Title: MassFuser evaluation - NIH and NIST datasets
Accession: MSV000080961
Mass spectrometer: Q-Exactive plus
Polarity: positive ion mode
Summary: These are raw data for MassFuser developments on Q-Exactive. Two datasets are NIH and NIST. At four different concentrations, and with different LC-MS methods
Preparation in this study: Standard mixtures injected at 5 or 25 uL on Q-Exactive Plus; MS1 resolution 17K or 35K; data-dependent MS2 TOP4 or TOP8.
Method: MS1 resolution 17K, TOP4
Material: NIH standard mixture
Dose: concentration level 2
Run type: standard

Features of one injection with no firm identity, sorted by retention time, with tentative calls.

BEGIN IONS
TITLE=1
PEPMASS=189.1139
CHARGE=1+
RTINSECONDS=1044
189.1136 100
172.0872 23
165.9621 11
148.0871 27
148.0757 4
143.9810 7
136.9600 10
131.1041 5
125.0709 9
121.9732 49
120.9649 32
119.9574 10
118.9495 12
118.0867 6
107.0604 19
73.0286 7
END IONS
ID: Composition C10H13N4+; not identified further. May be an in-source fragment.

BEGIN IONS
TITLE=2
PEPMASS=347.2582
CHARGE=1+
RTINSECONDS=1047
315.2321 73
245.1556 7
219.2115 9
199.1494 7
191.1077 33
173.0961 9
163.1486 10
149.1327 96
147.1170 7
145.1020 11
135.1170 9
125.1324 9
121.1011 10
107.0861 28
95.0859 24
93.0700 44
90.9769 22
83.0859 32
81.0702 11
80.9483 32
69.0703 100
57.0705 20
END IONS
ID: Tentatively Volemolide, COC12CCC3(C)C(CCC3C(C)C=CC(C)C(C)C)C1=CC(=O)O2 or a related isomer (C22H34O3, [M+H]+).
Possible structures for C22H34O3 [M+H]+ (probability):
- 0.43 Volemolide, COC12CCC3(C)C(CCC3C(C)C=CC(C)C(C)C)C1=CC(=O)O2
- 0.06 COC(=O)C1=CC(=O)CCC2(C)C1CCC2C(C)C=CC(C)C(C)C
- 0.04 Demethylincisterol A5, CC(=CC(C)C1CCC2C3=CC(=O)OC3(O)CCC21C)C(C)C(C)C
- 0.47 something else
Peak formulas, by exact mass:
- 57.0705 C4H9+
- 69.0703 C5H9+
- 81.0702 C6H9+
- 83.0859 C6H11+
- 93.0700 C7H9+
- 95.0859 C7H11+
- 107.0861 C8H11+
- 121.1011 C9H13+
- 125.1324 C9H17+
- 135.1170 C10H15+
- 145.1020 C11H13+
- 147.1170 C11H15+
- 149.1327 C11H17+
- 163.1486 C12H19+
- 173.0961 C12H13O+
- 191.1077 C12H15O2+
- 199.1494 C15H19+
- 219.2115 C16H27+
- 315.2321 C21H31O2+

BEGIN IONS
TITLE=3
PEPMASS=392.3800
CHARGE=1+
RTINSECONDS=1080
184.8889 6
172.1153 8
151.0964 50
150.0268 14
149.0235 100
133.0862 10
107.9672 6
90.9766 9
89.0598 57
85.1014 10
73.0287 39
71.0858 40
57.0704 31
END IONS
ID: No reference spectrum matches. Formula: undetermined. Low-mass fragments fit 133.0862 C6H13O3+, 89.0598 C4H9O2+, 85.1014 C6H13+, 73.0287 C3H5O2+, 71.0858 C5H11+, 57.0704 C4H9+. Commonly read as 89.0598 (polyethylene glycol unit), though other structures fit.

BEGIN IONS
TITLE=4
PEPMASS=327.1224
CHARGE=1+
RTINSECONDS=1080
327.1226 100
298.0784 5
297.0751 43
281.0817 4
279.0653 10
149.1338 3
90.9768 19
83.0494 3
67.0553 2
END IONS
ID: C19H19O5+; most likely C19H18O5 as [M+H]+. No structure assigned. A better scan would help confirm this.
Peak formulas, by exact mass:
- 83.0494 C5H7O+
- 279.0653 C17H11O4+
- 281.0817 C17H13O4+
- 297.0751 C17H13O5+
- 327.1226 C19H19O5+ precursor

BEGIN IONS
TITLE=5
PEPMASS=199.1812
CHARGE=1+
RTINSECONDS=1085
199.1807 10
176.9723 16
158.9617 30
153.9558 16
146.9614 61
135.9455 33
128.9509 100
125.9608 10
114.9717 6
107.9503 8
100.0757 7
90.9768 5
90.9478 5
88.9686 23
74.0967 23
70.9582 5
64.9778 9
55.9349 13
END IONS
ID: Likely inorganic or metal-containing ion.

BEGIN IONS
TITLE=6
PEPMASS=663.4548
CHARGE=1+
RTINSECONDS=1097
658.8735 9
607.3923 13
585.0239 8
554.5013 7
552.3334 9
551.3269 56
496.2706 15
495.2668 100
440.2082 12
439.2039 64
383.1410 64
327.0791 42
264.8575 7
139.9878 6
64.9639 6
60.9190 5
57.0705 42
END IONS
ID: [M+H]+ of C42H63O4P, probably Tris(2,4-di-tert-butylphenyl)phosphate, CC(C)(C)c1ccc(OP(=O)(Oc2ccc(C(C)(C)C)cc2C(C)(C)C)Oc2ccc(C(C)(C)C)cc2C(C)(C)C)c(C(C)(C)C)c1.
Possible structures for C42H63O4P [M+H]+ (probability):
- 0.80 Tris(2,4-di-tert-butylphenyl)phosphate, CC(C)(C)c1ccc(OP(=O)(Oc2ccc(C(C)(C)C)cc2C(C)(C)C)Oc2ccc(C(C)(C)C)cc2C(C)(C)C)c(C(C)(C)C)c1
- 0.20 something else
Peak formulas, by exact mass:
- 57.0705 C4H9+
- 383.1410 C22H24O4P+
- 439.2039 C26H32O4P+
- 495.2668 C30H40O4P+
- 551.3269 C34H48O4P+
- 607.3923 C38H56O4P+

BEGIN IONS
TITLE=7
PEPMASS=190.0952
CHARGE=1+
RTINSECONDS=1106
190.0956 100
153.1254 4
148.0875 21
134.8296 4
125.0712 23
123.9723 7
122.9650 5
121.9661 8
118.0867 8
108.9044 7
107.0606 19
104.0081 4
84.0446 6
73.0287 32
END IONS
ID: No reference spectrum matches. Formula: undetermined. Low-mass fragments fit 125.0712 C6H9N2O+, 118.0867 C5H12NO2+, 107.0606 C6H7N2+, 84.0446 C4H6NO+. Commonly read as 84.0446 (glutamate or glutamine fragment), though other structures fit.

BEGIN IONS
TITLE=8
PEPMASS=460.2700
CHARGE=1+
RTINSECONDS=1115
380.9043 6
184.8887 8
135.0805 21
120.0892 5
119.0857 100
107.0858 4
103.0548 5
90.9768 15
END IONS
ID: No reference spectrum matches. Ranked ion formulas (unconfirmed): C26H38NO6+ (score 0.42, explains 63%). Low-mass fragments fit 119.0857 C9H11+, 103.0548 C8H7+.

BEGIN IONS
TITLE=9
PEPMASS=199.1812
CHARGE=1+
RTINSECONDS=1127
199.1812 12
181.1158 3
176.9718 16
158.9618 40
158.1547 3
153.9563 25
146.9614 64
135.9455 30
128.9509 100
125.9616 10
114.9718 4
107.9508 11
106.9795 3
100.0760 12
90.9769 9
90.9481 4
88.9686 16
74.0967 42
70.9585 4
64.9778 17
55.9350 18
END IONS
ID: Likely inorganic or metal-containing ion.

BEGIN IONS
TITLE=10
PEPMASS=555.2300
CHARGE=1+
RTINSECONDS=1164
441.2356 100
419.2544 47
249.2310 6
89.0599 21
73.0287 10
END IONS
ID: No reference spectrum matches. Ranked ion formulas (unconfirmed): C24H35N4O11+ (score 0.09, explains 91%). Low-mass fragments fit 89.0599 C4H9O2+, 73.0287 C3H5O2+. Commonly read as 89.0599 (polyethylene glycol unit), though other structures fit.

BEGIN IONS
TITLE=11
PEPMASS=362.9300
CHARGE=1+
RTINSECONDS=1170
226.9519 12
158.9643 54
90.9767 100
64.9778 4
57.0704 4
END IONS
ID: Reads as salt cluster ion (C2H9O10SNa6+).

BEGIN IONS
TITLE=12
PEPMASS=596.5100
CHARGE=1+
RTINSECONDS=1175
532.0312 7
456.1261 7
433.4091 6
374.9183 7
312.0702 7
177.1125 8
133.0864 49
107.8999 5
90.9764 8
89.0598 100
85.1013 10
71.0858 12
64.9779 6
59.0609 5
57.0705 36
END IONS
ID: C32H70NO8+; most likely C32H66O8 as [M+NH4]+. No structure assigned.
Possible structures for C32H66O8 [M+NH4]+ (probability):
- 0.49 CCCCCCCCCCCCCCCCCCOCCOCCOCCOCCOCCOCCOCCO
- 0.51 something else
Peak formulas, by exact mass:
- 57.0705 C4H9+
- 71.0858 C5H11+
- 85.1013 C6H13+

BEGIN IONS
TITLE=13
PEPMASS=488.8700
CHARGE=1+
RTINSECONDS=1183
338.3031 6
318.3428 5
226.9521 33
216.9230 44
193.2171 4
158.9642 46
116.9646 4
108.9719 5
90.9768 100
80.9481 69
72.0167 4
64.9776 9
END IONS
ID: Likely inorganic or metal-containing ion.

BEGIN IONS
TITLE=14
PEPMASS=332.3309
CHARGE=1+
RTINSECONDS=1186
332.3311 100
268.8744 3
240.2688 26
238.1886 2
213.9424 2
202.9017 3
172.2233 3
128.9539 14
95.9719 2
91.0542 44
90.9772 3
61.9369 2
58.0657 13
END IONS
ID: Tentatively Benzyl-dimethyl-tetradecylammonium, CCCCCCCCCCCCCC[N+](C)(C)Cc1ccccc1 or a related isomer (C23H42N, [M]+). A better scan would help confirm this.
Possible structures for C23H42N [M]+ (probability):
- 0.39 Benzyl-dimethyl-tetradecylammonium, CCCCCCCCCCCCCC[N+](C)(C)Cc1ccccc1
- 0.61 something else
Peak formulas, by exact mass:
- 58.0657 C3H8N+
- 91.0542 C7H7+
- 240.2688 C16H34N+
- 332.3311 C23H42N+ precursor

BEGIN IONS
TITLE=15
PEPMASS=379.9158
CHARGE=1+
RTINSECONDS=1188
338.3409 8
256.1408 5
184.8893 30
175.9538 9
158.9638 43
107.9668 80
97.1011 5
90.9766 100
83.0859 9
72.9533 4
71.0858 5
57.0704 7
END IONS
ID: Likely inorganic or metal-containing ion.
